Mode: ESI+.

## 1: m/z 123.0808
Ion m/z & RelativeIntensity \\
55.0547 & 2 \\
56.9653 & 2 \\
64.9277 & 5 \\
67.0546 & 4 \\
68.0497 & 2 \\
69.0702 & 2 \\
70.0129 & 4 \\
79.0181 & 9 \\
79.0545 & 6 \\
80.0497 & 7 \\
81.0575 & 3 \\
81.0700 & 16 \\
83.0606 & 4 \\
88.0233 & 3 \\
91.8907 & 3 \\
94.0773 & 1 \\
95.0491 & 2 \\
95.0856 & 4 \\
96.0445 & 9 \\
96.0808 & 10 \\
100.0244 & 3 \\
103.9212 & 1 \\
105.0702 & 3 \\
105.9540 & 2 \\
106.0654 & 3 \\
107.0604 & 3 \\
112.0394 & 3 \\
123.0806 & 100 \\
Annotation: Likely formula C8H10O ([M+H]+, ion C8H11O+). tR 3.5 min.

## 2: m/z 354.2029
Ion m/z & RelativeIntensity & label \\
69.0703 & 2 &  \\
70.0655 & 16 & C4H8N+ \\
72.0810 & 2 &  \\
95.0492 & 3 &  \\
95.0856 & 3 &  \\
99.0441 & 2 &  \\
109.0650 & 2 &  \\
116.0708 & 100 & C5H10NO2+ \\
117.0740 & 5 &  \\
127.0870 & 4 &  \\
143.0818 & 63 & C6H11N2O2+ \\
144.0851 & 4 &  \\
152.0532 & 3 &  \\
155.0817 & 3 &  \\
164.0706 & 3 &  \\
180.0480 & 15 &  \\
198.0588 & 12 &  \\
211.1444 & 86 & C11H19N2O2+ (C6H9NO3 lost) \\
212.1480 & 9 &  \\
354.2027 & 15 & C17H28N3O5+ (precursor) \\
Annotation: Best ion formula, uncertain: C17H28N3O5+. The call may need more than this one scan. Estimated probability 0.63. tR 3.5 min.

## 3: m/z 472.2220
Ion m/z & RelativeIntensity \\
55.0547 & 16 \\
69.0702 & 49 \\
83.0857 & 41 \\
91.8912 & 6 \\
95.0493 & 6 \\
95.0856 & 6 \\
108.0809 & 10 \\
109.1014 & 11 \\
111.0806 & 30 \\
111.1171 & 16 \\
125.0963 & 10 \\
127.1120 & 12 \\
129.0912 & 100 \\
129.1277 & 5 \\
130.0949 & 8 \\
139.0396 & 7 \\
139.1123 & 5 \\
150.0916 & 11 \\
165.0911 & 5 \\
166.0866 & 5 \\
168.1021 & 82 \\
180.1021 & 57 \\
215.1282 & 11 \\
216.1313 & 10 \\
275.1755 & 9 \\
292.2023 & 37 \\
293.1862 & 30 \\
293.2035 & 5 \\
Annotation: Fragments with one fitting formula: 168.1021 C9H14NO2+, 150.0916 C9H12NO+, 139.0396 C7H7O3+, 129.0912 C7H13O2+, 127.1120 C8H15O+, 125.0963 C8H13O+, 111.1171 C8H15+, 111.0806 C7H11O+, 109.1014 C8H13+, 108.0809 C7H10N+, 95.0856 C7H11+, 95.0493 C6H7O+, 83.0857 C6H11+, 69.0702 C5H9+, 55.0547 C4H7+. No confident formula. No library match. tR 3.5 min.

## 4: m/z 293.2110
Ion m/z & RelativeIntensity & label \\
71.0495 & 21 & C4H7O+ \\
81.0700 & 22 & C6H9+ \\
85.0649 & 19 & C5H9O+ \\
93.0700 & 22 & C7H9+ \\
95.0856 & 25 & C7H11+ (C11H18O3 lost) \\
101.0598 & 19 & C5H9O2+ (C13H20O lost) \\
105.0701 & 26 & C8H9+ (C10H20O3 lost) \\
107.0857 & 58 & C8H11+ (C10H18O3 lost) \\
108.0809 & 28 &  \\
119.0858 & 17 & C9H11+ (C9H18O3 lost) \\
121.1014 & 17 & C9H13+ (C9H16O3 lost) \\
123.0807 & 33 & C8H11O+ (C10H18O2 lost) \\
125.0965 & 33 & C8H13O+ (C10H16O2 lost) \\
127.1121 & 45 & C8H15O+ (C10H14O2 lost) \\
133.1015 & 24 & C10H13+ (C8H16O3 lost) \\
135.1171 & 20 & C10H15+ (C8H14O3 lost) \\
147.1171 & 19 & C11H15+ (C7H14O3 lost) \\
149.0961 & 21 & C10H13O+ (C8H16O2 lost) \\
150.0917 & 21 &  \\
151.1120 & 18 & C10H15O+ (C8H14O2 lost) \\
155.1068 & 23 & C9H15O2+ (C9H14O lost) \\
168.1021 & 100 &  \\
171.1381 & 41 & C10H19O2+ (C8H10O lost) \\
175.1482 & 21 & C13H19+ (C5H10O3 lost) \\
189.1278 & 18 & C13H17O+ (C5H12O2 lost) \\
192.1750 & 16 &  \\
193.1592 & 24 & C13H21O+ (C5H8O2 lost) \\
275.2005 & 19 & C18H27O2+ (H2O lost) \\
Annotation: Ion formula C18H29O3+; adduct and structure open. Estimated probability 1.00. tR 3.5 min.

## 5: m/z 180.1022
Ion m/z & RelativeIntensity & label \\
55.0548 & 13 & C4H7+ (C6H7NO2 lost) \\
73.0287 & 9 & C3H5O2+ (C7H9N lost) \\
80.0497 & 22 & C5H6N+ (C5H8O2 lost) \\
83.0492 & 6 & C5H7O+ (C5H7NO lost) \\
89.0599 & 7 &  \\
93.0699 & 8 & C7H9+ (C3H5NO2 lost) \\
96.9719 & 15 &  \\
101.0598 & 17 & C5H9O2+ (C5H5N lost) \\
111.9685 & 58 &  \\
112.9670 & 40 &  \\
117.9458 & 6 &  \\
120.0810 & 8 & C8H10N+ (C2H4O2 lost) \\
121.0650 & 18 & C8H9O+ (C2H5NO lost) \\
121.1015 & 18 & C9H13+ (CHNO2 lost) \\
123.0444 & 8 & C7H7O2+ (C3H7N lost) \\
123.0806 & 100 & C8H11O+ (C2H3NO lost) \\
129.9792 & 16 &  \\
130.9777 & 9 &  \\
134.0966 & 6 & C9H12N+ (CH2O2 lost) \\
135.1171 & 11 &  \\
138.0916 & 8 & C8H12NO+ (C2H2O lost) \\
139.9636 & 13 &  \\
140.9619 & 20 &  \\
158.9723 & 12 &  \\
162.0915 & 22 & C10H12NO+ (H2O lost) \\
163.1119 & 8 &  \\
164.1072 & 10 &  \\
180.1022 & 95 & C10H14NO2+ (precursor) \\
Annotation: Best ion formula, uncertain: C10H14NO2+. Estimated probability 0.87. tR 3.5 min.

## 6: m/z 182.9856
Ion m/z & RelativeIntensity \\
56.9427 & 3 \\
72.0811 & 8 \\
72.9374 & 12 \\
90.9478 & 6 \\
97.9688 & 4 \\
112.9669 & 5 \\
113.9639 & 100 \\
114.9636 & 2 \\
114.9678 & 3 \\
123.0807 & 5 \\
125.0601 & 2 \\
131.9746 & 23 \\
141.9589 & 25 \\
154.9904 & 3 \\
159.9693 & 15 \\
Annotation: Likely inorganic or metal-containing ion. Estimated probability 0.80. tR 3.5 min.

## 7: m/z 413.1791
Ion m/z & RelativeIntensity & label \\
55.0547 & 2 &  \\
72.0811 & 2 &  \\
81.0700 & 3 &  \\
95.0492 & 3 &  \\
99.0442 & 2 &  \\
107.0492 & 2 &  \\
108.0809 & 5 &  \\
109.0651 & 2 &  \\
121.0286 & 100 & C7H5O2+ \\
122.0319 & 8 &  \\
123.0806 & 2 &  \\
125.0963 & 3 &  \\
126.0918 & 2 &  \\
150.0915 & 19 &  \\
168.1019 & 17 &  \\
233.1651 & 2 &  \\
275.1755 & 16 &  \\
276.1791 & 4 &  \\
293.1857 & 11 &  \\
413.1790 & 18 & C18H30NaO9+ (precursor) \\
Annotation: Best ion formula, uncertain: C18H30NaO9+. tR 3.5 min.

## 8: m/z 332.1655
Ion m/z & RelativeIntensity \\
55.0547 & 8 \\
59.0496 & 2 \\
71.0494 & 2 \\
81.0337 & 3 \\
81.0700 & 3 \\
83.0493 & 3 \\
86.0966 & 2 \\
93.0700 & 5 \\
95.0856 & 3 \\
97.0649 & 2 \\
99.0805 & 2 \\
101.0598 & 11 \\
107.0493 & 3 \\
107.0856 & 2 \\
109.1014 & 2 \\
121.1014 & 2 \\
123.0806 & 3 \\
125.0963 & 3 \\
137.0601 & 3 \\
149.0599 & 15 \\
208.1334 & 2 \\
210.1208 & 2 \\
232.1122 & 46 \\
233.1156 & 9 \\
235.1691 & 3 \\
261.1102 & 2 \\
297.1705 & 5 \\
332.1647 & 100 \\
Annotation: Fragments with one fitting formula: 137.0601 C8H9O2+, 125.0963 C8H13O+, 123.0806 C8H11O+, 107.0493 C7H7O+, 101.0598 C5H9O2+, 95.0856 C7H11+, 93.0700 C7H9+, 83.0493 C5H7O+, 81.0700 C6H9+, 81.0337 C5H5O+, 55.0547 C4H7+. Formula candidates: C22H22NO2+, score 0.33. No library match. tR 3.6 min.

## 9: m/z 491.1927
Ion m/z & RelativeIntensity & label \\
69.0703 & 19 & C5H9+ \\
81.0701 & 10 & C6H9+ \\
85.0651 & 7 & C5H9O+ \\
91.8922 & 6 &  \\
95.0492 & 9 & C6H7O+ \\
95.0857 & 10 & C7H11+ \\
97.0649 & 8 & C6H9O+ \\
99.0441 & 10 & C5H7O2+ \\
107.0859 & 10 & C8H11+ \\
109.1014 & 9 & C8H13+ \\
119.0856 & 6 & C9H11+ \\
121.1010 & 11 & C9H13+ \\
123.0806 & 7 & C8H11O+ \\
125.0964 & 12 & C8H13O+ \\
133.1015 & 9 & C10H13+ \\
137.0599 & 9 & C8H9O2+ \\
137.0965 & 6 & C9H13O+ \\
143.1069 & 7 & C8H15O2+ \\
165.0886 & 36 & C8H14NaO2+ \\
168.1021 & 10 &  \\
180.1022 & 24 &  \\
183.1002 & 7 & C8H16NaO3+ \\
227.1281 & 9 & C12H19O4+ \\
265.1047 & 100 &  \\
266.1080 & 13 &  \\
345.0615 & 36 & C12H18NaO8S+ (C8H18O2 lost) \\
363.0715 & 11 &  \\
367.1263 & 16 &  \\
Annotation: Best ion formula, uncertain: C20H36NaO10S+. A better scan would help confirm this. Estimated probability 0.76. tR 3.6 min.

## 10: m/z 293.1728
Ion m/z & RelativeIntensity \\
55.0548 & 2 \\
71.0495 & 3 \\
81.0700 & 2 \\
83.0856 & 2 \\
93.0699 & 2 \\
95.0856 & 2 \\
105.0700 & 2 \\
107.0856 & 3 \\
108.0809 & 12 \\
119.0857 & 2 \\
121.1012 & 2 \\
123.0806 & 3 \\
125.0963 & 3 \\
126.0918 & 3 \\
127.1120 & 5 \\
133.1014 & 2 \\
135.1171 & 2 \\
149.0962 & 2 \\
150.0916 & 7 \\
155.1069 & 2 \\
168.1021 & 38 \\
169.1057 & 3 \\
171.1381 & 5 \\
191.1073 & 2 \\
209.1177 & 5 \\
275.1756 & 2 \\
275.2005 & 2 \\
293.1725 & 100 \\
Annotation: Best ion formula, uncertain: C15H26NaO4+. tR 3.6 min.

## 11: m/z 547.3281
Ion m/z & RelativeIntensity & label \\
71.0496 & 8 & C4H7O+ \\
81.0338 & 10 & C5H5O+ \\
81.0700 & 9 & C6H9+ \\
83.0493 & 8 & C5H7O+ \\
83.0857 & 9 & C6H11+ \\
86.0966 & 15 & C5H12N+ \\
95.0492 & 13 & C6H7O+ \\
99.0441 & 8 & C5H7O2+ \\
101.0601 & 10 & C5H9O2+ \\
107.0857 & 7 & C8H11+ \\
126.0916 & 10 & C7H12NO+ \\
143.1071 & 10 & C8H15O2+ \\
149.0964 & 8 & C10H13O+ \\
151.0756 & 9 & C9H11O2+ \\
167.1071 & 8 & C10H15O2+ \\
180.1022 & 55 & C10H14NO2+ \\
181.1059 & 11 &  \\
183.1023 & 11 & C10H15O3+ \\
272.1517 & 34 & C16H20N2O2+• \\
297.1598 & 37 & C18H21N2O2+ \\
298.1678 & 100 & C18H22N2O2+• \\
299.1715 & 20 &  \\
327.1971 & 8 &  \\
422.2433 & 46 & C25H32N3O3+ (C7H11NO lost) \\
423.2497 & 18 &  \\
475.4158 & 8 &  \\
485.7319 & 8 &  \\
547.3281 & 23 & C32H43N4O4+ (precursor) \\
Annotation: Likely formula C32H42N4O4 ([M+H]+, ion C32H43N4O4+). A better scan would help confirm this. Estimated probability 0.73. tR 3.6 min.

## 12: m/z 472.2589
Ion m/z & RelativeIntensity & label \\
55.0547 & 5 & C4H7+ \\
69.0702 & 100 & C5H9+ \\
70.0735 & 6 &  \\
109.1013 & 4 & C8H13+ \\
111.1170 & 34 & C8H15+ \\
112.1203 & 3 &  \\
127.1120 & 10 & C8H15O+ \\
128.1153 & 4 &  \\
129.1276 & 6 & C8H17O+ \\
287.1390 & 3 &  \\
309.1003 & 3 &  \\
Annotation: Likely formula C20H38O9S ([M+NH4]+, ion C20H42NO9S+). This ion alone may not settle the call. Estimated probability 0.75. tR 3.6 min.

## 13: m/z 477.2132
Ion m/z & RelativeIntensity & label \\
55.0547 & 6 & C4H7+ \\
69.0702 & 35 & C5H9+ \\
81.0702 & 7 & C6H9+ \\
83.0493 & 9 & C5H7O+ \\
89.0598 & 23 & C4H9O2+ \\
95.0492 & 6 & C6H7O+ \\
99.0442 & 6 & C5H7O2+ \\
107.0857 & 8 & C8H11+ \\
109.1014 & 21 & C8H13+ \\
110.1046 & 9 &  \\
123.0805 & 7 & C8H11O+ \\
125.0963 & 10 & C8H13O+ \\
127.1120 & 14 & C8H15O+ \\
128.1153 & 5 &  \\
133.0863 & 14 & C6H13O3+ \\
169.1200 & 9 & C8H18NaO2+ \\
180.1022 & 6 &  \\
202.9625 & 61 & C4H4NaO6S+ \\
220.9728 & 100 & C4H6NaO7S+ \\
221.9768 & 5 &  \\
249.1099 & 49 &  \\
250.1133 & 34 &  \\
251.1252 & 23 & C12H20NaO4+ \\
329.0659 & 7 &  \\
330.0705 & 8 &  \\
331.0830 & 27 & C12H20NaO7S+ (C8H18O2 lost) \\
331.1647 & 6 &  \\
349.0934 & 6 & C12H22NaO8S+ (C8H16O lost) \\
Annotation: Likely formula C20H38O9S ([M+Na]+, ion C20H38NaO9S+). Estimated probability 0.84. tR 3.6 min.

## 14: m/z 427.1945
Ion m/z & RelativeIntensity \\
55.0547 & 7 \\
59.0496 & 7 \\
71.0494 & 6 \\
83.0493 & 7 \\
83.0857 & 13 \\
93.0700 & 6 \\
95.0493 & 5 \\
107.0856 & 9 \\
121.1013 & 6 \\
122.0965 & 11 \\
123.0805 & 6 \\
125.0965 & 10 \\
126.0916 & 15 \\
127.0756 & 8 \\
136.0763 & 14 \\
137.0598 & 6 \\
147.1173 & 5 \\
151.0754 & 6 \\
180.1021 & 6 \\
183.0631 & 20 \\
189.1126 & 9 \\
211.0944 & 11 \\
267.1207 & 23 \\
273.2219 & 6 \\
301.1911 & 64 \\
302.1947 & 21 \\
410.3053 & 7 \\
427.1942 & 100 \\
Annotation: Likely formula C19H32O9 ([M+Na]+, ion C19H32NaO9+). tR 3.6 min.

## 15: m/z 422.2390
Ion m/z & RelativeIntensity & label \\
55.0548 & 15 & C4H7+ \\
69.0702 & 28 & C5H9+ \\
81.0701 & 11 & C6H9+ \\
83.0857 & 24 & C6H11+ \\
86.0967 & 11 &  \\
97.1013 & 22 & C7H13+ \\
107.0858 & 13 & C8H11+ \\
109.1015 & 15 & C8H13+ \\
111.0806 & 24 & C7H11O+ \\
123.0420 & 13 &  \\
125.0601 & 24 & C7H9O2+ \\
125.0964 & 45 & C8H13O+ \\
127.1121 & 18 & C8H15O+ \\
143.0706 & 52 & C7H11O3+ \\
157.0862 & 11 & C8H13O3+ \\
171.1020 & 11 & C9H15O3+ \\
175.0969 & 22 & C8H15O4+ \\
189.1125 & 52 & C9H17O4+ \\
199.0970 & 32 & C10H15O4+ \\
213.1125 & 53 & C11H17O4+ \\
217.1074 & 76 & C10H17O5+ \\
227.1278 & 95 & C12H19O4+ (C7H17NO5 lost) \\
228.1315 & 13 &  \\
231.1228 & 31 & C11H19O5+ (C8H17NO4 lost) \\
245.1386 & 100 & C12H21O5+ (C7H15NO4 lost) \\
246.1421 & 12 &  \\
387.2013 & 55 & C19H31O8+ (H2O + NH3 lost) \\
388.2045 & 14 &  \\
Annotation: Best ion formula, uncertain: C19H36NO9+. tR 3.6 min.

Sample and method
Organism or sample type: Homo sapiens
Instrument: Q Exactive
Study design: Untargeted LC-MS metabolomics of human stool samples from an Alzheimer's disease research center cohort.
Sample metadata: material: stool
Title: U19 Stanford ADRC Samples
